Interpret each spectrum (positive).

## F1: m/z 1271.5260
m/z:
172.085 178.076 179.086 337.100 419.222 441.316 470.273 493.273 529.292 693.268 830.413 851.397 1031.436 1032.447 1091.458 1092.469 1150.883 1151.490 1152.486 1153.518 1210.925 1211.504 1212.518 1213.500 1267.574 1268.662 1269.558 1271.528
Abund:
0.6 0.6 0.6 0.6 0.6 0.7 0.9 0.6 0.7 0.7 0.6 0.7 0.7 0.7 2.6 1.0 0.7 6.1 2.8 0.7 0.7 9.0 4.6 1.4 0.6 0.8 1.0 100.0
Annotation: Precursor loses C2H4O2 to 1211.504, C6H12O6 to 1091.458. Observed at 4.3 min.

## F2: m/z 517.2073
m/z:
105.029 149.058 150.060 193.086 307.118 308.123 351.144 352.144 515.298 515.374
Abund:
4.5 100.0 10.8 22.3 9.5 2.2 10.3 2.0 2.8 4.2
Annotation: Ion formula probably C27H33O10+. Likely class: Benzene and substituted derivatives. Estimated probability 0.90. Observed at 4.4 min.
Peak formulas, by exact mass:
351.144 C18H23O7+
307.118 C16H19O6+
193.086 C11H13O3+
149.058 C9H9O2+
Structure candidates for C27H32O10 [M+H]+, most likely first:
0.15 O=C(CCCC(=O)OCCOCCOC(=O)c1ccccc1)OCCOCCOC(=O)c1ccccc1 (in silico)
0.03 CC(C)(C(=O)OCCOCCOC(=O)c1ccccc1)C(=O)OCCOCCOC(=O)c1ccccc1 (in silico)
0.82 none of these

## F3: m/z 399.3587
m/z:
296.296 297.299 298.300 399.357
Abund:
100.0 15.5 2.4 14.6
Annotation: [M+H]+ of C23H46N2O3; probably pendecamaine, CCCCCCCCCCCCCCCC(=O)NCCC[N+](C)(C)CC(=O)[O-] or a near isomer. Likely class: Carboxylic acids and derivatives. Estimated probability 0.80. Observed at 4.4 min.
Peak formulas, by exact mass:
399.357 C23H47N2O3+ precursor
296.296 C19H38NO+
Structure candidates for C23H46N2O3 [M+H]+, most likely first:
0.80 pendecamaine, CCCCCCCCCCCCCCCC(=O)NCCC[N+](C)(C)CC(=O)[O-]
0.20 none of these

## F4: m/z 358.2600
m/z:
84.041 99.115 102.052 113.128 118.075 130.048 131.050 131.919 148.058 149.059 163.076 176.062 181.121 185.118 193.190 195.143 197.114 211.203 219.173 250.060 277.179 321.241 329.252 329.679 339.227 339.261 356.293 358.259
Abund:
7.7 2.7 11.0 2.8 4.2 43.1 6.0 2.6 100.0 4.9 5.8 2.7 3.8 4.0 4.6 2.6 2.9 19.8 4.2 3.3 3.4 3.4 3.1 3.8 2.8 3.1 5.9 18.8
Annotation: [M+H]+ of C19H35NO5; a weak lead is 2-(tetradecanoylamino)pentanedioic acid, CCCCCCCCCCCCCC(=O)NC(CCC(=O)O)C(=O)O or something close to it. Observed at 4.4 min.

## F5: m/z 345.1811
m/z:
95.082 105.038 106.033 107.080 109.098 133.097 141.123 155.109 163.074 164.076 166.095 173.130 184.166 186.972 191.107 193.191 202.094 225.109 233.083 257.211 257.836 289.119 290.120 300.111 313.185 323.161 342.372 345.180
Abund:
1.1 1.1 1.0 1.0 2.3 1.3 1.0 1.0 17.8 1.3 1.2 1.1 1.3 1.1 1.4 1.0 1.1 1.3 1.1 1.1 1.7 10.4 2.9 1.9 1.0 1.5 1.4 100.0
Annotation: Ion formula probably C19H25N2O4+. Estimated probability 0.59. Observed at 4.4 min.
Peak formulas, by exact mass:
345.180 C19H25N2O4+ precursor
289.119 C15H17N2O4+ (C4H8 lost)
225.109 C12H17O4+
191.107 C12H15O2+
173.130 C13H17+
163.074 C10H11O2+
133.097 C5H13N2O2+
107.080 C3H11N2O2+

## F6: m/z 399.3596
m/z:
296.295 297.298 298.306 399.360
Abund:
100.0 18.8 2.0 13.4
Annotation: [M+H]+ of C23H46N2O3; probably pendecamaine, CCCCCCCCCCCCCCCC(=O)NCCC[N+](C)(C)CC(=O)[O-] or a near isomer. Likely class: Carboxylic acids and derivatives. Estimated probability 0.80. Observed at 4.4 min.
Peak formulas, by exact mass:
399.360 C23H47N2O3+ precursor
296.295 C19H38NO+
Structure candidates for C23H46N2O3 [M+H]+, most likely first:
0.80 pendecamaine, CCCCCCCCCCCCCCCC(=O)NCCC[N+](C)(C)CC(=O)[O-]
0.20 none of these

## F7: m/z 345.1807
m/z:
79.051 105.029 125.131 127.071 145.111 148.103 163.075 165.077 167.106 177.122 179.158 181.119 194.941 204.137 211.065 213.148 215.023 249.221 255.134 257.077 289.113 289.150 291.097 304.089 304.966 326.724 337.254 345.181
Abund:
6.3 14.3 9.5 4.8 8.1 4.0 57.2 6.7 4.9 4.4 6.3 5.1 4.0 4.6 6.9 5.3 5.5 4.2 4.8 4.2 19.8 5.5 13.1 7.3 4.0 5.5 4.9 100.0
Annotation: C19H25N2O4+; most likely C19H24N2O4 as [M+H]+. No structure assigned. This scan alone may not settle the call. Estimated probability 0.73. Observed at 4.4 min.
Peak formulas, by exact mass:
345.181 C19H25N2O4+ precursor
289.150 C16H21N2O3+ (C3H4O lost)
257.077 C15H13O4+ (C4H12N2 lost)
255.134 C12H19N2O4+ (C7H6 lost)
213.148 C12H21O3+
204.137 C13H18NO+
181.119 C6H17N2O4+
177.122 C7H17N2O3+
167.106 C10H15O2+
163.075 C10H11O2+
125.131 C9H17+
105.029 C2H5N2O3+

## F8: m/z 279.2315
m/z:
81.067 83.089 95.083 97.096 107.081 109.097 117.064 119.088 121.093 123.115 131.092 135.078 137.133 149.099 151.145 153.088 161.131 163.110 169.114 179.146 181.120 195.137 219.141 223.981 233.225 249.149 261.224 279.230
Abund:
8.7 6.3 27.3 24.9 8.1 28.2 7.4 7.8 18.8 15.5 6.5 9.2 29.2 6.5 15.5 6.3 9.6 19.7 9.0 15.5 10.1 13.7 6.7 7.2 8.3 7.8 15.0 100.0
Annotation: Ion formula C18H31O2+; adduct and structure open. Observed at 4.4 min.

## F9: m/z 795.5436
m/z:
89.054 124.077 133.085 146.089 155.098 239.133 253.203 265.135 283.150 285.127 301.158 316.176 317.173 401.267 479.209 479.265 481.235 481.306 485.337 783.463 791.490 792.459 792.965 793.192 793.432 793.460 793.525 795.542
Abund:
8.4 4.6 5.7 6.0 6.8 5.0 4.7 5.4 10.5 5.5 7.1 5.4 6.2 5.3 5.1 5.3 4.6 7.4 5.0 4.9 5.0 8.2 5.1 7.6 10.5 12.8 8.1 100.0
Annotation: Ion formula C39H80NaO14+; adduct and structure open. This ion alone may not settle the call. Observed at 4.5 min.

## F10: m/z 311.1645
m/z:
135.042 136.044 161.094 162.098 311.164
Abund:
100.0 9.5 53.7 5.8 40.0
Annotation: Ion formula C20H23O3+; adduct and structure open. Some main peaks are unassigned, so the spectrum may be mixed. Observed at 4.5 min.

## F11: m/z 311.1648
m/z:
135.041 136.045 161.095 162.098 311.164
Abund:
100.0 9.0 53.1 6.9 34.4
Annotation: Ion formula C20H23O3+; adduct and structure open. Some main peaks are unassigned, so the spectrum may be mixed. Observed at 4.5 min.

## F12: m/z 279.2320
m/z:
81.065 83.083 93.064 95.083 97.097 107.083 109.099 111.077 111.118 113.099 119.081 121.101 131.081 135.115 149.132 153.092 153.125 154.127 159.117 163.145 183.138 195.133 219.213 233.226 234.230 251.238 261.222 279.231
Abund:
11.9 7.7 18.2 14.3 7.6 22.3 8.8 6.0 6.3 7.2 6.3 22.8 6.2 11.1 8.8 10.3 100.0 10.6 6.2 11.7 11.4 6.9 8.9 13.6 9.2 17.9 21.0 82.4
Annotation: Ion formula C18H31O2+; adduct and structure open. Observed at 4.7 min.

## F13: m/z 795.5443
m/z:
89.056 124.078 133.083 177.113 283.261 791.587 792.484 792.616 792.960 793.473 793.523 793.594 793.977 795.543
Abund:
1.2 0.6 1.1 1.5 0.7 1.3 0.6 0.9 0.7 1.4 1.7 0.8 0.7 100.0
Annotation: Ion formula probably C39H80NaO14+. This ion alone may not settle the call. Observed at 4.8 min.

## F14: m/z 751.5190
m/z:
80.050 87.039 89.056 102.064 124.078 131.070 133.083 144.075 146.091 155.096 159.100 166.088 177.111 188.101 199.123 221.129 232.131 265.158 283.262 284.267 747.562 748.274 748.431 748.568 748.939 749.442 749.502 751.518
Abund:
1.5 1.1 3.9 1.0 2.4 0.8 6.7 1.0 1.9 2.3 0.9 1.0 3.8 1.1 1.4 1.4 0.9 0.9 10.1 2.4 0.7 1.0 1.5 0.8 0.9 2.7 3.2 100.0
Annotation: Ion formula C37H76NaO13+; adduct and structure open. This ion alone may not settle the call. Observed at 4.8 min.

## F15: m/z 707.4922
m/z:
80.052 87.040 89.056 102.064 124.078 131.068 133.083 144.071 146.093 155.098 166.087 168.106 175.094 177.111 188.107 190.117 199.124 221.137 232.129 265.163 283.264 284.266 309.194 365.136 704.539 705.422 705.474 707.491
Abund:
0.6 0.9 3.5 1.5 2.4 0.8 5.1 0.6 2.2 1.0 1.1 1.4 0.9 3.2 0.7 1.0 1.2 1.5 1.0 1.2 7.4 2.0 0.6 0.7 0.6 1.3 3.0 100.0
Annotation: Ion formula probably C35H72NaO12+. This ion alone may not settle the call. Observed at 4.8 min.

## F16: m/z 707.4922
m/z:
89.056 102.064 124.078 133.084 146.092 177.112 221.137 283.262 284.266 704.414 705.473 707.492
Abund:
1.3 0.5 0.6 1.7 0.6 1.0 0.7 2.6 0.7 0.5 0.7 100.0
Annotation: Ion formula probably C35H72NaO12+. This ion alone may not settle the call. Estimated probability 0.59. Observed at 4.8 min.
Peak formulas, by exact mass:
707.492 C35H72NaO12+ precursor
283.262 C18H35O2+
221.137 C10H21O5+
177.112 C8H17O4+
133.084 C6H13O3+

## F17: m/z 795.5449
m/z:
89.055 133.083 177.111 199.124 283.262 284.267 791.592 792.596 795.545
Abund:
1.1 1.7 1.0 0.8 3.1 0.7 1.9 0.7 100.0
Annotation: Ion formula probably C39H80NaO14+. This ion alone may not settle the call. Observed at 4.8 min.

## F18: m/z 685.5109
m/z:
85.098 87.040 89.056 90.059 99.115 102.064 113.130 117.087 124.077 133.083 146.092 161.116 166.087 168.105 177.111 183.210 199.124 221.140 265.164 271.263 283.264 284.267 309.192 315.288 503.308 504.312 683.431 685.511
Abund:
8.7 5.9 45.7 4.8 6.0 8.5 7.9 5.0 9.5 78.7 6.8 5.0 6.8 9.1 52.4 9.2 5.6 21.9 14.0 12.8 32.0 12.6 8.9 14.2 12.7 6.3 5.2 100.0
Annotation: Ion formula C35H73O12+; adduct and structure open. Likely class: Organooxygen compounds. Estimated probability 0.98. Observed at 4.8 min.
Peak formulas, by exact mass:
685.511 C35H73O12+ precursor
503.308 C22H47O12+
315.288 C19H39O3+
309.192 C14H29O7+
283.264 C18H35O2+
271.263 C17H35O2+
265.164 C12H25O6+
221.140 C10H21O5+
183.210 C13H27+
177.111 C8H17O4+
161.116 C8H17O3+
99.115 C7H15+

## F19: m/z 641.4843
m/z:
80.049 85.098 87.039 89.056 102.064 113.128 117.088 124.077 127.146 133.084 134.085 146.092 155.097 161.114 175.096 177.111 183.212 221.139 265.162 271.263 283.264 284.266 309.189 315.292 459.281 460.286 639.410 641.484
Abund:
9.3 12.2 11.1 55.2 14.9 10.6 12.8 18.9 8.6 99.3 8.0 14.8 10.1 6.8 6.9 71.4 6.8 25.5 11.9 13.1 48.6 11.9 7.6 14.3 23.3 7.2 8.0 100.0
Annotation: [M+H]+ of C33H68O11; a weak lead is C13-Alcohol-10-ethoxylate, CCCCCCCCCCCCCOCCOCCOCCOCCOCCOCCOCCOCCOCCOCCO or something close to it. Likely class: Organooxygen compounds. Estimated probability 0.50. Observed at 4.8 min.
Peak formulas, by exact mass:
641.484 C33H69O11+ precursor
459.281 C20H43O11+
309.189 C14H29O7+
283.264 C18H35O2+
271.263 C17H35O2+
265.162 C12H25O6+
221.139 C10H21O5+
177.111 C8H17O4+
175.096 C8H15O4+
133.084 C6H13O3+
127.146 C9H19+
Structure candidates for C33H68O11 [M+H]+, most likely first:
0.34 C13-Alcohol-10-ethoxylate, CCCCCCCCCCCCCOCCOCCOCCOCCOCCOCCOCCOCCOCCOCCO
0.03 CC(C)CCCCCCCCCCOCCOCCOCCOCCOCCOCCOCCOCCOCCOCCO
0.63 none of these

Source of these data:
Source: Homo sapiens
MS platform: maXis
Sample: clinical group: healthy; material: skin
Study: DrugMetabolism
Keywords: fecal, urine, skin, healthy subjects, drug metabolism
